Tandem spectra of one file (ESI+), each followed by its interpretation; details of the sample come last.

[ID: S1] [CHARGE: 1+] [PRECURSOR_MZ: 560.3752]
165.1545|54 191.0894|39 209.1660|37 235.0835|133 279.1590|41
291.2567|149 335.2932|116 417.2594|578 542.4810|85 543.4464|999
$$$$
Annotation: Ion formula probably C29H54NO9+. This scan alone may not settle the call. Much of the strong signal is not assigned to this ion. It comes off at 18.7 min.

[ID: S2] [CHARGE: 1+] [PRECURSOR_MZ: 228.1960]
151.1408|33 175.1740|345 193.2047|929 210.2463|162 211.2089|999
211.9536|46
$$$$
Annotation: The ion is C13H26NO2+. This scan alone may not settle the call. Much of the strong signal is not assigned to this ion. It comes off at 21.0 min.

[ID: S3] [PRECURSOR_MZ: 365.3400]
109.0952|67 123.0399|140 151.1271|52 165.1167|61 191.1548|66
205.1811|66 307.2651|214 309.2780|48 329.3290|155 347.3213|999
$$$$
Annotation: The ion is C24H45O2+. This scan alone may not settle the call. Much of the strong signal is not assigned to this ion. It comes off at 26.4 min.

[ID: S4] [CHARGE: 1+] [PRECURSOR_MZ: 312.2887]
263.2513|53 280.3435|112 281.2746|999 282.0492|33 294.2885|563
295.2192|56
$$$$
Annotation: The ion is C19H38NO2+. This scan alone may not settle the call. Much of the strong signal is not assigned to this ion. It comes off at 21.2 min.

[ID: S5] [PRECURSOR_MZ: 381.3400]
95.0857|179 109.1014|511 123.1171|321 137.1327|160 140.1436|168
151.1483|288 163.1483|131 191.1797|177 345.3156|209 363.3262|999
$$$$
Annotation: Likely formula C24H44O3 ([M+H]+, ion C24H45O3+). Confidence 0.81. It comes off at 20.4 min.
Fragment ions: 95.0857 C7H11+; 109.1014 C8H13+; 123.1171 C9H15+; 137.1327 C10H17+; 151.1483 C11H19+; 163.1483 C12H19+; 191.1797 C14H23+; 345.3156 C24H41O+ (loss of 2 H2O); 363.3262 C24H43O2+ (loss of H2O)

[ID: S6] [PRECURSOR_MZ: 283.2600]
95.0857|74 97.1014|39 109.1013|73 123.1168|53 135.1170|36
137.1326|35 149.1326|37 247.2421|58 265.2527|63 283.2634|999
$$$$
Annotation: Not annotated. It comes off at 18.8 min.

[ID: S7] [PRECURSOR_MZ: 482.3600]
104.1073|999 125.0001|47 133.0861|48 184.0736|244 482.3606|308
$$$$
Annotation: Probably LPC O-16:0, C24H52NO6P, as [M+H]+. Confidence 0.83. It comes off at 21.4 min.
Fragment ions: 104.1073 C5H14NO+; 125.0001 C2H6O4P+; 184.0736 C5H15NO4P+; 482.3606 precursor

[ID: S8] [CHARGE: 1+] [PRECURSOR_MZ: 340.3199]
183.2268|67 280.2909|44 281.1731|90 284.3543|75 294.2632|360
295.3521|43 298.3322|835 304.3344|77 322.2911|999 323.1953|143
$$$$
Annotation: Ion formula probably C21H42NO2+. This scan alone may not settle the call. Much of the strong signal is not assigned to this ion. It comes off at 20.2 min.

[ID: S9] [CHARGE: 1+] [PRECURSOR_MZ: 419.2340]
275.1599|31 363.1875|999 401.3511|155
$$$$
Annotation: The ion is C24H36O4P+. This scan alone may not settle the call. It comes off at 18.6 min.

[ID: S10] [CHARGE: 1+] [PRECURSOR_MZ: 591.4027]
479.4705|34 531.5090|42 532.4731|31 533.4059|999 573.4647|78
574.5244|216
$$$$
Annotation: Formula candidates: C31H60O8P+ (29% of fragment height). It comes off at 19.3 min.

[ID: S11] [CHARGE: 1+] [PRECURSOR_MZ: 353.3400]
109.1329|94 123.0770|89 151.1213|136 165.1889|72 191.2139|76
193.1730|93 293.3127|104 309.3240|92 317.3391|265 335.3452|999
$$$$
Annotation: The ion is C23H45O2+. This scan alone may not settle the call. Much of the strong signal is not assigned to this ion. It comes off at 25.9 min.

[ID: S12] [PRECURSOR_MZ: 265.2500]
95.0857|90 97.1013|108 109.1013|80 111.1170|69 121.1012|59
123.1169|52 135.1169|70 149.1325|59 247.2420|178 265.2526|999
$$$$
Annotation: Ion formula probably C18H33O+. Confidence 0.80. It comes off at 24.7 min.
Fragment ions: 95.0857 C7H11+; 97.1013 C7H13+; 109.1013 C8H13+; 111.1170 C8H15+; 121.1012 C9H13+; 123.1169 C9H15+; 135.1169 C10H15+; 149.1325 C11H17+; 247.2420 C18H31+ (loss of H2O); 265.2526 precursor

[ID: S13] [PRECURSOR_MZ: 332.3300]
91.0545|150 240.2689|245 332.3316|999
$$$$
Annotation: [M]+ of C23H42N; probably Benzyl-dimethyl-tetradecylammonium, CCCCCCCCCCCCCC[N+](C)(C)Cc1ccccc1 or a near isomer. Likely class: Benzene and substituted derivatives. Confidence 0.90. It comes off at 19.1 min.
Fragment ions: 91.0545 C7H7+; 240.2689 C16H34N+ (loss of C7H8); 332.3316 precursor
Structure candidates, most likely first: Benzyl-dimethyl-tetradecylammonium, CCCCCCCCCCCCCC[N+](C)(C)Cc1ccccc1 as [M]+: 0.48; N-benzyl-14-methylpentadecan-1-amine, CC(C)CCCCCCCCCCCCCNCc1ccccc1 as [M+H]+: 0.09; N-benzylhexadecan-1-amine, CCCCCCCCCCCCCCCCNCc1ccccc1 as [M+H]+: 0.04; not listed: 0.39

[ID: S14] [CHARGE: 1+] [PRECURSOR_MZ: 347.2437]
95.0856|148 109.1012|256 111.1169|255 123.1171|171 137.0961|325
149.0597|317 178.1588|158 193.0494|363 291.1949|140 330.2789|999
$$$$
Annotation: Fragments with one fitting formula: 123.1171 C9H15+, 111.1169 C8H15+, 109.1012 C8H13+, 95.0856 C7H11+. It comes off at 19.4 min.

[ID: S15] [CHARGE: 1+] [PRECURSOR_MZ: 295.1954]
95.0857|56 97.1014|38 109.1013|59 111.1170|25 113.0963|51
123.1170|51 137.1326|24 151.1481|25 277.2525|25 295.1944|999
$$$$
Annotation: Formula candidates: C14H31O4S+ (83% of fragment height). Fragments with one fitting formula: 151.1481 C11H19+, 137.1326 C10H17+, 123.1170 C9H15+, 111.1170 C8H15+, 109.1013 C8H13+, 97.1014 C7H13+, 95.0857 C7H11+. It comes off at 24.5 min.

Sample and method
Organism or sample type: Homo sapiens
Instrument: LTQ Orbitrap Velos
This injection: method: lipidomics LC-MS/MS, HSST3 column, positive mode; time: 24 h; treatment: icMERS-CoV infection; material: primary lung fibroblasts
Study: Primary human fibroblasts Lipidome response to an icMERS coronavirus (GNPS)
